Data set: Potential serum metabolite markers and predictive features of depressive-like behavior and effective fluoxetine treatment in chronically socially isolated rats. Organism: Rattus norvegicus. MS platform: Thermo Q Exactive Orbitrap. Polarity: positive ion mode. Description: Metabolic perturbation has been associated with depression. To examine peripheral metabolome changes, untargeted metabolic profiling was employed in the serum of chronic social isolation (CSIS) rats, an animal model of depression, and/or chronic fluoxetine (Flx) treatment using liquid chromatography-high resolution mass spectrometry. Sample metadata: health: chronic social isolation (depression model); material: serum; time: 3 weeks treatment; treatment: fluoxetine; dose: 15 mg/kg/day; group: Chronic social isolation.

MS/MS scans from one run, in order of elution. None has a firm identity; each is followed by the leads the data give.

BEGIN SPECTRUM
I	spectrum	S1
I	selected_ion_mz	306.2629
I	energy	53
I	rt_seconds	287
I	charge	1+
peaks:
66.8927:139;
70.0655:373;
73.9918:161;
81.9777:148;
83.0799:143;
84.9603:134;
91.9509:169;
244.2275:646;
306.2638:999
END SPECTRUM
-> C16H36NO4+; most likely C16H35NO4 as [M+H]+. No structure assigned. A better scan would help confirm this.
Fragment ions: 70.0655 C4H8N+ | 244.2275 C14H30NO2+ (C2H6O2 lost) | 306.2638 C16H36NO4+ precursor

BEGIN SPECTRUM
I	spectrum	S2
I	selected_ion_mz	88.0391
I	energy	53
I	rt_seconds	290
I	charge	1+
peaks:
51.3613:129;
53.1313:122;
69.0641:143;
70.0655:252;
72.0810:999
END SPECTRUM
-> Composition C3H6NO2+; not identified further. Much of the strong signal is not assigned to this ion.

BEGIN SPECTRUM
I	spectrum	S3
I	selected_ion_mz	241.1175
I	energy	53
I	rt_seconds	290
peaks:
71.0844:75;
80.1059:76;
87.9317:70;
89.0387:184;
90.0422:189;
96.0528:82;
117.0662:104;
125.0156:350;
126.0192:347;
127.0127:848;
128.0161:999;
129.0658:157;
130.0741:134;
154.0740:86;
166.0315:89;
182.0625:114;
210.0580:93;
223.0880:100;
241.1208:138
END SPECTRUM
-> No confident formula. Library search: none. The spectrum may be mixed.

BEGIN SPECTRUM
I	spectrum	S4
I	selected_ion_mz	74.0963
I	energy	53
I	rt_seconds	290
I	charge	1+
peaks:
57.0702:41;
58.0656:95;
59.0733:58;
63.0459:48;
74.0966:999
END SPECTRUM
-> C4H12N+; most likely C4H11N as [M+H]+. No structure assigned.
Candidates, with the chance of each: Sec-Butylamine, CCC(C)N as [M+H]+ (0.30) | N-Butylamine, CCCCN as [M+H]+ (0.18) | Isobutylamine, CC(C)CN as [M+H]+ (0.12) | Tetramethylammonium, C[N+](C)(C)C as [M]+ (0.09) | other (0.31)
Fragment ions: 57.0702 C4H9+ (NH3 lost) | 58.0656 C3H8N+ (CH4 lost) | 74.0966 C4H12N+ precursor

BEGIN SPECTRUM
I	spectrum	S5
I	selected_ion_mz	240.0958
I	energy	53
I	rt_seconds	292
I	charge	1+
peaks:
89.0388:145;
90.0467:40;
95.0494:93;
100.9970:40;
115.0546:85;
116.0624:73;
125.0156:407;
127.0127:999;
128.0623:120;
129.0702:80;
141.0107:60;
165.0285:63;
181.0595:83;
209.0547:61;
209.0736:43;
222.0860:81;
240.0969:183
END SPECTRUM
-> Composition C13H17ClNO+; not identified further. The selected precursor is its M+2 isotope peak.

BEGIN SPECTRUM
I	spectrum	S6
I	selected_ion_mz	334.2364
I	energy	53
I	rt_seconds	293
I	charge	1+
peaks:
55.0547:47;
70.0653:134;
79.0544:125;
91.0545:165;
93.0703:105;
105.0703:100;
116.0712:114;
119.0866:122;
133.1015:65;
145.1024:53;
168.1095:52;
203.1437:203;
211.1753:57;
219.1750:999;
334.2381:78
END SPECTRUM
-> C20H32NO3+; most likely C20H31NO3 as [M+H]+. No structure assigned.
Candidates for C20H31NO3 [M+H]+, with the chance of each: CC(C)(C)c1cc(CN2CCCC2C(=O)O)cc(C(C)(C)C)c1O (in silico) (0.19) | other (0.81)
Fragment ions: 55.0547 C4H7+ | 70.0653 C4H8N+ | 79.0544 C6H7+ | 91.0545 C7H7+ | 93.0703 C7H9+ | 105.0703 C8H9+ | 116.0712 C5H10NO2+ | 119.0866 C9H11+ | 133.1015 C10H13+ | 145.1024 C11H13+ (C9H19NO3 lost) | 203.1437 C14H19O+ (C6H13NO2 lost) | 219.1750 C15H23O+ (C5H9NO2 lost) | 334.2381 C20H32NO3+ precursor

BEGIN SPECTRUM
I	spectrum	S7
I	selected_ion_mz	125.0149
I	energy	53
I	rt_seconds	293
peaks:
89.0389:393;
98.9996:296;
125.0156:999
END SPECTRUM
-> C7H6Cl+; most likely C7H5Cl as [M+H]+. No structure assigned.
Fragment ions: 89.0389 C7H5+ (HCl lost) | 98.9996 C5H4Cl+ (C2H2 lost) | 125.0156 C7H6Cl+ precursor

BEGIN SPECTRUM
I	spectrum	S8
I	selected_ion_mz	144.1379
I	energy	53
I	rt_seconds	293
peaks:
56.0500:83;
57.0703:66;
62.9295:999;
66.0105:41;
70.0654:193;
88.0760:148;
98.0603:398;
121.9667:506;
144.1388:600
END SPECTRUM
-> C8H18NO+; most likely C8H17NO as [M+H]+. No structure assigned. Much of the strong signal is not assigned to this ion.

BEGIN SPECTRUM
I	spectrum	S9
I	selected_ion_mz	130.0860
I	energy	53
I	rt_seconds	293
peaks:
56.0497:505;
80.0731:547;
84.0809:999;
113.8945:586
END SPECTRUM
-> C6H12NO2+; most likely C6H11NO2 as [M+H]+. No structure assigned. Class: Carboxylic acids and derivatives. The spectrum may be mixed.
Candidates for C6H11NO2 [M+H]+, with the chance of each: Pipecolic acid, O=C(O)C1CCCCN1 (0.27) | Nipecotic acid, O=C(O)C1CCCNC1 (0.05) | other (0.68)
Fragment ions: 56.0497 C3H6N+ (C3H6O2 lost) | 84.0809 C5H10N+ (CH2O2 lost)

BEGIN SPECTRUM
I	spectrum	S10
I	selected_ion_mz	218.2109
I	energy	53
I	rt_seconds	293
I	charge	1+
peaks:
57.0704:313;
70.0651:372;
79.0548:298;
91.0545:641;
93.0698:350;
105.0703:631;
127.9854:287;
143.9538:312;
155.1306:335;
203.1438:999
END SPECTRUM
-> Composition C12H28NO2+; not identified further.

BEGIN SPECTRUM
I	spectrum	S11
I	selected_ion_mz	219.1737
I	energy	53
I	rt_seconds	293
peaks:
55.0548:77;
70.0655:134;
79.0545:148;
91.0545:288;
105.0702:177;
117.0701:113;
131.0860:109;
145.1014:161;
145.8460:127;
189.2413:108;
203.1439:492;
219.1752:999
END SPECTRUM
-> No confident formula. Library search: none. The spectrum may be mixed.

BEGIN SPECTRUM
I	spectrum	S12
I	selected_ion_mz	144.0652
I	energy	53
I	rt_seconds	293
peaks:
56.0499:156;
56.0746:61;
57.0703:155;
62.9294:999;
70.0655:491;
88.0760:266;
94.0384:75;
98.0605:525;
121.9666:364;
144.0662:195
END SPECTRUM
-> Ion formula probably C6H10NO3+. The spectrum may be mixed.
Candidates for C6H9NO3 [M+H]+, with the chance of each: 2,5-dimethyl-4,5-dihydro-1,3-oxazole-4-carboxylic acid, CC1=NC(C(=O)O)C(C)O1 (0.25) | CC1=NC(C(=O)O)CCO1 (in silico) (0.07) | O=C1CCCC(C(=O)O)N1 (0.04) | other (0.64)
Fragment ions: 56.0499 C3H6N+ (C3H4O3 lost) | 57.0703 C4H9+ (C2HNO3 lost) | 70.0655 C4H8N+ (C2H2O3 lost) | 88.0760 C4H10NO+ (C2O2 lost) | 98.0605 C5H8NO+ (CH2O2 lost) | 144.0662 C6H10NO3+ precursor

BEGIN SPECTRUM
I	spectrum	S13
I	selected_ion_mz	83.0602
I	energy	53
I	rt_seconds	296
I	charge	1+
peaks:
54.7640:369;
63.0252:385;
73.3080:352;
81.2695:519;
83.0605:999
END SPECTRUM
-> Composition C4H7N2+; not identified further. A better scan would help confirm this. Much of the strong signal is not assigned to this ion.

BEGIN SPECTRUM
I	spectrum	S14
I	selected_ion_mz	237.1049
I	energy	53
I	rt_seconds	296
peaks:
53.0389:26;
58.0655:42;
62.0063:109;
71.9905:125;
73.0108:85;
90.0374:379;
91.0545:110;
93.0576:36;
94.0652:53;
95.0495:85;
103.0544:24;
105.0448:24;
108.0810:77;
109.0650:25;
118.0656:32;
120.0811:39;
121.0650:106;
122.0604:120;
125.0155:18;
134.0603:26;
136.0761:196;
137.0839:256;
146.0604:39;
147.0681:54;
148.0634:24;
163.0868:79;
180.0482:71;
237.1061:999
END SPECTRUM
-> [M+H]+ of C12H16N2OS; a weak lead is 4-(5,6-dihydro-4H-1,3-thiazin-2-ylamino)-3,5-dimethylphenol, Cc1cc(O)cc(C)c1NC1=NCCCS1 or something close to it.
Candidates for C12H16N2OS [M+H]+, with the chance of each: 4-(5,6-dihydro-4H-1,3-thiazin-2-ylamino)-3,5-dimethylphenol, Cc1cc(O)cc(C)c1NC1=NCCCS1 (0.41) | 3-(5,6-dihydro-4H-1,3-thiazin-2-ylamino)-2,4-dimethylphenol, Cc1ccc(O)c(C)c1NC1=NCCCS1 (0.14) | other (0.45)
Fragment ions: 53.0389 C4H5+ (C8H12N2OS lost) | 58.0655 C3H8N+ (C9H9NOS lost) | 62.0063 CH4NS+ (C11H13NO lost) | 71.9905 C2H2NS+ (C10H15NO lost) | 73.0108 C3H5S+ (C9H12N2O lost) | 90.0374 C3H8NS+ (C9H9NO lost) | 91.0545 C7H7+ (C5H10N2OS lost) | 94.0652 C6H8N+ (C6H9NOS lost) | 95.0495 C6H7O+ (C6H10N2S lost) | 103.0544 C8H7+ (C4H10N2OS lost) | 105.0448 C6H5N2+ (C6H12OS lost) | 108.0810 C7H10N+ (C5H7NOS lost) | 109.0650 C7H9O+ (C5H8N2S lost) | 118.0656 C8H8N+ (C4H9NOS lost) | 120.0811 C8H10N+ (C4H7NOS lost) | 121.0650 C8H9O+ (C4H8N2S lost) | 122.0604 C7H8NO+ (C5H9NS lost) | 134.0603 C8H8NO+ (C4H9NS lost) | 136.0761 C8H10NO+ (C4H7NS lost) | 137.0839 C8H11NO+• | 146.0604 C9H8NO+ (C3H9NS lost) | 147.0681 C9H9NO+• | 163.0868 C9H11N2O+ (C3H6S lost) | 180.0482 C9H10NOS+ (C3H7N lost) | 237.1061 C12H17N2OS+ precursor

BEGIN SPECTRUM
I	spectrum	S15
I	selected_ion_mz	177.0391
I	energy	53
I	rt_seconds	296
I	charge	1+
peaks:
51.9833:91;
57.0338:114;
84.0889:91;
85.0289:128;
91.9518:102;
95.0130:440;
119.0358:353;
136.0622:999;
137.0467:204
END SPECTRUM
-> C6H9O6+; most likely C6H8O6 as [M+H]+. No structure assigned. Much of the strong signal is not assigned to this ion.

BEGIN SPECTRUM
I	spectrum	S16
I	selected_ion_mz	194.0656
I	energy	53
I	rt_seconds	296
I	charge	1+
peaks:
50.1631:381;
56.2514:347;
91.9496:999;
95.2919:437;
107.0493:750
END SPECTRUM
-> Composition C6H12NO6+; not identified further. Another ion of the same compound would help confirm this. Much of the strong signal is not assigned to this ion.

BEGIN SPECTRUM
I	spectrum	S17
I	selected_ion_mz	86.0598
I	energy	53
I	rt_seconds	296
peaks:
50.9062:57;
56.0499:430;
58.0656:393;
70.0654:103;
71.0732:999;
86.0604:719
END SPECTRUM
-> C4H8NO+; most likely C4H7NO as [M+H]+. No structure assigned.

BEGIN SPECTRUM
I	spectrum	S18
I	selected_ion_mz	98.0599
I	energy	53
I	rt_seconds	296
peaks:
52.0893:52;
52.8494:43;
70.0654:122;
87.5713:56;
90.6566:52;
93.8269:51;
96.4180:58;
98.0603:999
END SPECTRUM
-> Composition C5H8NO+; not identified further. A better scan would help confirm this.

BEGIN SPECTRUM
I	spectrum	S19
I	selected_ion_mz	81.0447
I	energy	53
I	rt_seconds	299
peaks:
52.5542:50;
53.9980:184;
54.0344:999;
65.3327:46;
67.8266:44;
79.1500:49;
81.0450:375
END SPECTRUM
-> C4H5N2+; most likely C4H4N2 as [M+H]+. No structure assigned.
Candidates for C4H4N2 [M+H]+, with the chance of each: Pyrimidine, c1cncnc1 (0.29) | Pyridazine, c1ccnnc1 (0.07) | Pyrazine, c1cnccn1 (0.07) | other (0.57)
Fragment ions: 54.0344 C3H4N+ (HCN lost) | 81.0450 C4H5N2+ precursor
